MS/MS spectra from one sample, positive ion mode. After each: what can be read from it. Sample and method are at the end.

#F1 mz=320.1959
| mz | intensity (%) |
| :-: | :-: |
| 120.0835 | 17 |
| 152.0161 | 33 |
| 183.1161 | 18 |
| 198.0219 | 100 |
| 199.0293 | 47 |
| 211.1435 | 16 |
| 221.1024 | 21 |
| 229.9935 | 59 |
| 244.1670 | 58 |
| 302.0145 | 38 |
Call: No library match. No confident formula. Retention 1.7 min.

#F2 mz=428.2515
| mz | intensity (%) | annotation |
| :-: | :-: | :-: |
| 86.0592 | 7 | C4H8NO+ |
| 86.0961 | 20 | C5H12N+ |
| 110.0714 | 10 | C5H8N3+ |
| 116.0705 | 63 | C5H10NO2+ |
| 127.0862 | 8 | C6H11N2O+ |
| 129.1023 | 70 | C6H13N2O+ |
| 155.0825 | 8 |  |
| 157.0973 | 32 | C7H13N2O2+ |
| 173.0920 | 100 | C7H13N2O3+ |
| 174.0961 | 9 |  |
Call: Ion C19H34N5O6+, likely [M+H]+ of C19H33N5O6; structure open. Retention 2.4 min.
Chance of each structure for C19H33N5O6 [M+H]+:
  CC(C)C(NC(=O)CN)C(=O)NC(C(=O)NCC(=O)N1CCCC1C(=O)O)C(C)C (in silico), p=10%
  not listed, p=90%

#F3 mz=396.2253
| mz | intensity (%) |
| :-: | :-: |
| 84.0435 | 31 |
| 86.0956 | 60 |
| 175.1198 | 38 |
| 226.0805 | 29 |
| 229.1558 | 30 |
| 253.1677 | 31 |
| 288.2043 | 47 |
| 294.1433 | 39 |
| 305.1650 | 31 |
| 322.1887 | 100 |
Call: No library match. No confident formula. Fragments with one fitting formula: 86.0956 C5H12N+, 84.0435 C4H6NO+. Retention 2.6 min.

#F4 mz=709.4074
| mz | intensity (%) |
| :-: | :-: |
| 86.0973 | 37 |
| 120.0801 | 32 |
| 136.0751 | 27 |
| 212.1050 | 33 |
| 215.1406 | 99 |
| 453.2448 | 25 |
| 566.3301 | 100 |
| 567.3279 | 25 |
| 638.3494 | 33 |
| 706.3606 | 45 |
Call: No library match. No confident formula. Fragments with one fitting formula: 120.0801 C8H10N+, 86.0973 C5H12N+. Retention 2.7 min.

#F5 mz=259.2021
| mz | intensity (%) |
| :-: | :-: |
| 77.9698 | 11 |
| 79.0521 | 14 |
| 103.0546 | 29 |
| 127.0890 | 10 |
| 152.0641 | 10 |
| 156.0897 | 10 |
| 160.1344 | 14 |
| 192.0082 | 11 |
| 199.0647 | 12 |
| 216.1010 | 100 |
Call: Ion formula probably C13H27N2O3+. A better scan would help confirm this. Some main peaks are unassigned, so the spectrum may be mixed. Retention 2.8 min.

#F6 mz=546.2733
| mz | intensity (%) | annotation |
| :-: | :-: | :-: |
| 86.0960 | 39 | C5H12N+ |
| 104.0528 | 25 | C4H10NS+ |
| 183.1504 | 100 |  |
| 188.0692 | 30 | C9H8N4O+• |
| 205.1005 | 33 |  |
| 211.1413 | 23 | C6H19N4O4+ |
| 318.1808 | 48 | C17H24N3O3+ |
| 342.1864 | 68 |  |
| 343.1908 | 27 |  |
| 415.2361 | 30 |  |
Call: Ion C27H40N5O5S+, likely [M+H]+ of C27H39N5O5S; structure open. A better scan would help confirm this. Retention 3.0 min.
Chance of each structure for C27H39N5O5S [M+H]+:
  CSCCC(N)C(=O)N1CCCC1C(=O)NC(CC(C)C)C(=O)NC(Cc1c[nH]c2ccccc12)C(=O)O (in silico), p=12%
  CCC(C)C(NC(=O)C1CCCN1C(=O)C(N)CCSC)C(=O)NC(Cc1c[nH]c2ccccc12)C(=O)O (in silico), p=6%
  not listed, p=82%

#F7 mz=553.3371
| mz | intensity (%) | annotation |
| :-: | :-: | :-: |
| 127.0393 | 11 | C6H7O3+ |
| 201.1675 | 9 |  |
| 211.1455 | 9 |  |
| 237.1632 | 10 | C18H21+ |
| 319.2463 | 10 | C17H35O5+ |
| 337.2495 | 21 |  |
| 355.2658 | 29 |  |
| 499.3056 | 100 | C30H43O6+ |
| 500.3058 | 23 |  |
| 501.3220 | 11 |  |
Call: Ion C30H49O9+, likely [M+H]+ of C30H48O9; structure open. Class: Steroids and steroid derivatives. Retention 4.0 min.

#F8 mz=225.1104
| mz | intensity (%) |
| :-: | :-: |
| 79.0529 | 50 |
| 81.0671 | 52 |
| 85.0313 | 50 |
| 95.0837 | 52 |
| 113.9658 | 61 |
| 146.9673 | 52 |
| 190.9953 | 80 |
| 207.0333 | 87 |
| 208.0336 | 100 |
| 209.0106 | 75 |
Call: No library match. No confident formula. Neutral losses: C6H10O4 to 79.0529. Retention 4.5 min.

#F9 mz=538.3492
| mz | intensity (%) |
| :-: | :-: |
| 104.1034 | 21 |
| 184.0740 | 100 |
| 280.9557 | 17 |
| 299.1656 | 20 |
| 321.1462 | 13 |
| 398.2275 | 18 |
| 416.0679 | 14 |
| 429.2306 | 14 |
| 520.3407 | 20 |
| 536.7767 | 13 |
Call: Ion formula probably C26H53NO8P+. Retention 5.1 min.

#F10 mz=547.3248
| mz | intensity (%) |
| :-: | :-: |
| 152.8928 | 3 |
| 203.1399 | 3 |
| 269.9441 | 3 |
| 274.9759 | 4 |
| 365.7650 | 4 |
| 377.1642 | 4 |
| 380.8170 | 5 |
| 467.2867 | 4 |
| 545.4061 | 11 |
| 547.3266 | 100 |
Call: The ion is C29H48NaO8+. This ion alone may not settle the call. Retention 5.3 min.

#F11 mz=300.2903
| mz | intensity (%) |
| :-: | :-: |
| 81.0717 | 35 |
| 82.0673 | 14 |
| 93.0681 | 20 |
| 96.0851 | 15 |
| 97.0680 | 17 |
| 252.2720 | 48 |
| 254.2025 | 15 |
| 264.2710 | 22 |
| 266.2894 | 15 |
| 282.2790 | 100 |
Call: The ion is C18H38NO2+. Some main peaks are unassigned, so the spectrum may be mixed. Retention 5.3 min.

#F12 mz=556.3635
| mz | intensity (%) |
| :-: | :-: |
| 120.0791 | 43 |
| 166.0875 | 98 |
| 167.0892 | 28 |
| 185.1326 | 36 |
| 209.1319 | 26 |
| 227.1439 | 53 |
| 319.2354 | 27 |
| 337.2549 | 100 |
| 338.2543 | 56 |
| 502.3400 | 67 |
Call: The ion is C33H50NO6+. Retention 5.4 min.

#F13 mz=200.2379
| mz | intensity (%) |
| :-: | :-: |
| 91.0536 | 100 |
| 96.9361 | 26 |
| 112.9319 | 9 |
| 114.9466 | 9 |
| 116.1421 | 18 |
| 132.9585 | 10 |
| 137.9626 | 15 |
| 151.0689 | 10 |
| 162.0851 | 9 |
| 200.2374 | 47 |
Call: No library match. No confident formula. Retention 7.0 min.

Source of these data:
Organism: Bifidobacterium angulatum
Mass spectrometer: maXis
Preparation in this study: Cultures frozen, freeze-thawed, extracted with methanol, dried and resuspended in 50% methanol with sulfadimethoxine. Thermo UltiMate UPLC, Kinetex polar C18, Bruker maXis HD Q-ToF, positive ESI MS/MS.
Extract: methanol
Strain: Bifidobacterium angulatum F16_22
Medium: fecal culture medium with bile salts
Material: bacterial culture
Time: 72 h anaerobic incubation
Method: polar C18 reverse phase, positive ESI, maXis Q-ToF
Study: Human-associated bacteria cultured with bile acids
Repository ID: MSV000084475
